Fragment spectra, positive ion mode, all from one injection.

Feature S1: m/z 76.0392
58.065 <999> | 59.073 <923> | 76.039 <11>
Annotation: Composition C2H6NO2+; not identified further. Some main peaks are unassigned, so the spectrum may be mixed. The spectrum may be mixed. RT = 8.8 min Collision energy 40.

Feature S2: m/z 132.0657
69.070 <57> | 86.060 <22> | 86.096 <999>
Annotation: Composition C5H10NO3+; not identified further. A better scan would help confirm this. Some main peaks are unassigned, so the spectrum may be mixed. The spectrum may be mixed. RT = 9.1 min Collision energy 40.

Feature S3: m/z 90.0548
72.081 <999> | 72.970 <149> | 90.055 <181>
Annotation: Best ion formula, uncertain: C3H8NO2+. A better scan would help confirm this. Some main peaks are unassigned, so the spectrum may be mixed. RT = 8.9 min Collision energy 40.

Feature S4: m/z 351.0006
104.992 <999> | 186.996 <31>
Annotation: Likely salt cluster ion: C8H12O8Na5+. RT = 9.7 min Collision energy 40.

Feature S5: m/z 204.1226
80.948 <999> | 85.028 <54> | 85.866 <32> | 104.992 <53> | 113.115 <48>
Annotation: Best ion formula, uncertain: C9H18NO4+. The call may need more than this one scan. Some main peaks are unassigned, so the spectrum may be mixed. RT = 9.6 min Collision energy 40.

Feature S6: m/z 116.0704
70.065 <999> = C4H8N+ pyrrolinium (proline/pyrrolidine immonium) | 116.071 <263> = C5H10NO2+ (precursor)
Annotation: [M+H]+ of C5H9NO2, probably Proline, O=C(O)C1CCCN1. Likely class: Carboxylic acids and derivatives. A better scan would help confirm this. RT = 9.0 min Collision energy 40.
Possible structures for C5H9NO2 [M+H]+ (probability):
  Proline, O=C(O)C1CCCN1 (0.73)
  not listed (0.27)

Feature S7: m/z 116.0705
70.065 <999> = C4H8N+ | 116.071 <277> = C5H10NO2+ (precursor)
Annotation: Likely formula C5H9NO2 ([M+H]+, ion C5H10NO2+). Likely class: Carboxylic acids and derivatives. A better scan would help confirm this. RT = 9.2 min Collision energy 40.
Possible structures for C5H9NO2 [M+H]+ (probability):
  Proline, O=C(O)C1CCCN1 (0.32)
  not listed (0.68)

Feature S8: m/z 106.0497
60.045 <999> = C2H6NO+ | 70.029 <36> | 70.065 <54> | 88.039 <153> = C3H6NO2+ | 88.076 <72> | 106.050 <52> = C3H8NO3+ (precursor)
Annotation: [M+H]+ of C3H7NO3, probably SERINE, NC(CO)C(=O)O. Likely class: Carboxylic acids and derivatives. RT = 8.9 min Collision energy 40.
Possible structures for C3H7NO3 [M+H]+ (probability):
  SERINE, NC(CO)C(=O)O (0.85)
  not listed (0.15)

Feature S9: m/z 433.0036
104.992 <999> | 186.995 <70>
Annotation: Likely salt cluster ion: C10H15O10Na6+. RT = 9.8 min Collision energy 40.

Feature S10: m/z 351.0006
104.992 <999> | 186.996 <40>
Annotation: Likely salt cluster ion: C8H12O8Na5+. RT = 9.5 min Collision energy 40.

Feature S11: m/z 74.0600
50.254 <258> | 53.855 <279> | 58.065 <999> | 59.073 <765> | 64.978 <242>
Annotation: Composition C3H8NO+; not identified further. Some main peaks are unassigned, so the spectrum may be mixed. RT = 9.4 min Collision energy 40.

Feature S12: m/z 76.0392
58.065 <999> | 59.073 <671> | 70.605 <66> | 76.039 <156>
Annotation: Composition C2H6NO2+; not identified further. Some main peaks are unassigned, so the spectrum may be mixed. RT = 9.2 min Collision energy 40.

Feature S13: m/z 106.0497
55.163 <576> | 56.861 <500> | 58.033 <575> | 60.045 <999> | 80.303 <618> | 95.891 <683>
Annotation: Likely formula C3H7NO3 ([M+H]+, ion C3H8NO3+). Some main peaks are unassigned, so the spectrum may be mixed. The spectrum may be mixed. RT = 9.3 min Collision energy 40.

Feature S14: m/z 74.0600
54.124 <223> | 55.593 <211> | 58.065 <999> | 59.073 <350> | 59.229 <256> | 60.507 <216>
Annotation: Composition C3H8NO+; not identified further. Some main peaks are unassigned, so the spectrum may be mixed. RT = 9.6 min Collision energy 40.

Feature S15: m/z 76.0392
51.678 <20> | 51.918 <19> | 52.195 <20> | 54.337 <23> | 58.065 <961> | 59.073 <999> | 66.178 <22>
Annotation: Best ion formula, uncertain: C2H6NO2+. Some main peaks are unassigned, so the spectrum may be mixed. RT = 9.0 min Collision energy 40.

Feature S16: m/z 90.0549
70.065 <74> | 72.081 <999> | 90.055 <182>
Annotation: Composition C3H8NO2+; not identified further. Some main peaks are unassigned, so the spectrum may be mixed. RT = 9.5 min Collision energy 40.

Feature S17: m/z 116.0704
70.065 <999> = C4H8N+ | 116.071 <267> = C5H10NO2+ (precursor)
Annotation: Composition C5H10NO2+; not identified further. A better scan would help confirm this. RT = 9.8 min Collision energy 40.

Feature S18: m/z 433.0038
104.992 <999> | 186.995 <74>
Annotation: Likely salt cluster ion: C10H15O10Na6+. RT = 9.5 min Collision energy 40.

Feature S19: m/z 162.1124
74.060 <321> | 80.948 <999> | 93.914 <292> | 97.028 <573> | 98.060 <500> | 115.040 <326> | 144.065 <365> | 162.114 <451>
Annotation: Best ion formula, uncertain: C7H16NO3+. Some main peaks are unassigned, so the spectrum may be mixed. RT = 9.6 min Collision energy 40.

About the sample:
Organism: Mus musculus
Mass spectrometer: Thermo Q Exactive Orbitrap
Treatment: vehicle (saline, oral gavage)
Material: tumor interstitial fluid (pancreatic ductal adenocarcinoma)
Time: 2 hours after treatment
Run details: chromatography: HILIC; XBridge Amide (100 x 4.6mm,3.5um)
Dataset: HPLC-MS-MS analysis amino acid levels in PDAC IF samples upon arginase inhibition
